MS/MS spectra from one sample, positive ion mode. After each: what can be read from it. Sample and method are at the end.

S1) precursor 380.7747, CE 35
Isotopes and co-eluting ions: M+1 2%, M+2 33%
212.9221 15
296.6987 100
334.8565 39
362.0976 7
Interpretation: Reads as inorganic or metal-containing ion. Elutes at 5.5 min.

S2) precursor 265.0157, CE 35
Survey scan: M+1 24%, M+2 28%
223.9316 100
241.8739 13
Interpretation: Reads as inorganic or metal-containing ion. A better scan would help confirm this. Elutes at 4.9 min.

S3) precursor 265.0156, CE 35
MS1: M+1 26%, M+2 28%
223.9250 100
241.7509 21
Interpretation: Reads as inorganic or metal-containing ion. A better scan would help confirm this. Elutes at 4.7 min.

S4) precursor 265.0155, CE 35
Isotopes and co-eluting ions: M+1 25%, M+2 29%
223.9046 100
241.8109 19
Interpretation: Reads as inorganic or metal-containing ion. A better scan would help confirm this. Elutes at 4.9 min.

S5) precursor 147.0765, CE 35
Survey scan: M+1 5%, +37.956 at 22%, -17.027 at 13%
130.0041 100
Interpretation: Ion formula probably C5H11N2O3+. A better scan would help confirm this. Much of the strong signal is not assigned to this ion. Elutes at 5.8 min.

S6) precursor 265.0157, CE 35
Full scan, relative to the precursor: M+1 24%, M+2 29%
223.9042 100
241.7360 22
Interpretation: Reads as inorganic or metal-containing ion. Elutes at 4.8 min.

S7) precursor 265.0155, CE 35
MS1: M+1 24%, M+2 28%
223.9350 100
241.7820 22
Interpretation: Reads as inorganic or metal-containing ion. A better scan would help confirm this. Elutes at 4.7 min.

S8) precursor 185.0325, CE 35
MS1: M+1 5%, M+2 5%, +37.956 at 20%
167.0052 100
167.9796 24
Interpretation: Ion formula probably C5H10KN2O3+. Another ion of the same compound would help confirm this. Much of the strong signal is not assigned to this ion. Elutes at 5.8 min.

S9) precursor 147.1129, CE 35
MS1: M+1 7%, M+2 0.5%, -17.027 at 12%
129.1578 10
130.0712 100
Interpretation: Ion formula probably C6H15N2O2+. Much of the strong signal is not assigned to this ion. Elutes at 5.1 min.

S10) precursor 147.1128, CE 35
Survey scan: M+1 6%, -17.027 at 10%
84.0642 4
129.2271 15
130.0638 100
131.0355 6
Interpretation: Ion formula probably C6H15N2O2+. Much of the strong signal is not assigned to this ion. Elutes at 5.2 min.

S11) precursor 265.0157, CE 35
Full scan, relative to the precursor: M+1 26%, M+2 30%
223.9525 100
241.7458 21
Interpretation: Reads as inorganic or metal-containing ion. A better scan would help confirm this. Elutes at 4.7 min.

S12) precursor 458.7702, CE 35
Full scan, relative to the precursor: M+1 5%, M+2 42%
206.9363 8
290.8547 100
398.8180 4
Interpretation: Reads as inorganic or metal-containing ion. A better scan would help confirm this. Elutes at 5.4 min.

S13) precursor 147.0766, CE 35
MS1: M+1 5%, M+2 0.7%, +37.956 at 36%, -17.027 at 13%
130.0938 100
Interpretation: Ion formula probably C5H11N2O3+. Much of the strong signal is not assigned to this ion. Elutes at 5.8 min.

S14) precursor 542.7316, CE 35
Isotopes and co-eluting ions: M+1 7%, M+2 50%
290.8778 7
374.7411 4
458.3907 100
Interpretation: Reads as inorganic or metal-containing ion. A better scan would help confirm this. Elutes at 5.4 min.

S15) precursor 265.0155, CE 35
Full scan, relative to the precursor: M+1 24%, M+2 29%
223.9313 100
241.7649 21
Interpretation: Reads as inorganic or metal-containing ion. A better scan would help confirm this. Elutes at 4.8 min.

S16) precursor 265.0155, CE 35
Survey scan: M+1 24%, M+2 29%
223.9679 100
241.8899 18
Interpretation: Reads as inorganic or metal-containing ion. A better scan would help confirm this. Elutes at 4.6 min.

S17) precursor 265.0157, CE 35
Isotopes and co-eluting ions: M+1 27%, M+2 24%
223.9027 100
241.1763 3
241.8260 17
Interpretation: Reads as inorganic or metal-containing ion. Elutes at 4.9 min.

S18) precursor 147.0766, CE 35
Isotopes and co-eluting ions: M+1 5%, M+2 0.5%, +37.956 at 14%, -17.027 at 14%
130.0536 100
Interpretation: Ion formula probably C5H11N2O3+. A better scan would help confirm this. Elutes at 5.9 min.

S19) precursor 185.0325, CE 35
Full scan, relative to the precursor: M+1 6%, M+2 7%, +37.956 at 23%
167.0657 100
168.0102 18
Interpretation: Ion formula probably C5H10KN2O3+. Another ion of the same compound would help confirm this. Much of the strong signal is not assigned to this ion. Elutes at 5.8 min.

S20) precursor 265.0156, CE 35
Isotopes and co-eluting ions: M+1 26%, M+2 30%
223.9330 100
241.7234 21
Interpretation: Reads as inorganic or metal-containing ion. A better scan would help confirm this. Elutes at 4.7 min.

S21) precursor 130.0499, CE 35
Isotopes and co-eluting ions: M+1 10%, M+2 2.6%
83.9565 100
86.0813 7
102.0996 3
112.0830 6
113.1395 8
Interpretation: Ion formula probably C5H8NO3+. Much of the strong signal is not assigned to this ion. Elutes at 4.3 min.

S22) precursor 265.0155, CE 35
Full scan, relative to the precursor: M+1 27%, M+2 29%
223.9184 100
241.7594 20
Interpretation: Reads as inorganic or metal-containing ion. A better scan would help confirm this. Elutes at 4.8 min.

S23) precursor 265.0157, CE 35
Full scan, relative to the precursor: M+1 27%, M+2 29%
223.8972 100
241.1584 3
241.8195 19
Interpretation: Reads as inorganic or metal-containing ion. A better scan would help confirm this. Elutes at 5.0 min.

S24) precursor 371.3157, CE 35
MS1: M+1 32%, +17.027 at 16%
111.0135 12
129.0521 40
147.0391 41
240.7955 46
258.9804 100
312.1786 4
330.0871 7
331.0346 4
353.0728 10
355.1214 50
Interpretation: Ion formula probably C22H43O4+. This spectrum alone may not be enough to confirm it. Much of the strong signal is not assigned to this ion. Elutes at 3.8 min.

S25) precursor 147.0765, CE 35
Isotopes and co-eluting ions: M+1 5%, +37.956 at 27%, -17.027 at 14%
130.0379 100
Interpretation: The ion is C5H11N2O3+. A better scan would help confirm this. Elutes at 5.8 min.

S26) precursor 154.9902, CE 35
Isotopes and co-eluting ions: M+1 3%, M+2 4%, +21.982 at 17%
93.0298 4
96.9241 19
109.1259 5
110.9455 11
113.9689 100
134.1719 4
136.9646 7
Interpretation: Reads as inorganic or metal-containing ion. Elutes at 1.0 min.

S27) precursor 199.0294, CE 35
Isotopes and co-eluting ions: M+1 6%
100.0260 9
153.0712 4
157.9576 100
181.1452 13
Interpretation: Reads as inorganic or metal-containing ion. A better scan would help confirm this. Elutes at 0.0 min.

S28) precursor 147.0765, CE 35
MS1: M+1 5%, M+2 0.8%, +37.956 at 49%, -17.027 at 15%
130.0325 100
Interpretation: Ion formula probably C5H11N2O3+. A better scan would help confirm this. Much of the strong signal is not assigned to this ion. Elutes at 5.8 min.

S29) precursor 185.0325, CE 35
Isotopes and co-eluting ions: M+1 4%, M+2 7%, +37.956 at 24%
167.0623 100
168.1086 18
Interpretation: Ion formula probably C5H10KN2O3+. Another ion of the same compound would help confirm this. Much of the strong signal is not assigned to this ion. Elutes at 5.8 min.

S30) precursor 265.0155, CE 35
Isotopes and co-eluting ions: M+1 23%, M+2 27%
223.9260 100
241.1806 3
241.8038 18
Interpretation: Reads as inorganic or metal-containing ion. A better scan would help confirm this. Elutes at 4.8 min.

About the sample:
Listed for the study as a whole: Physcomitrium patens, blank sample
Mass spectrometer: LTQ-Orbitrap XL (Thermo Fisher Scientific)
Sample: treatment: 34S treatment; organism: Physcomitrium patens; tissue: gametophore; strain: Gransden
Project: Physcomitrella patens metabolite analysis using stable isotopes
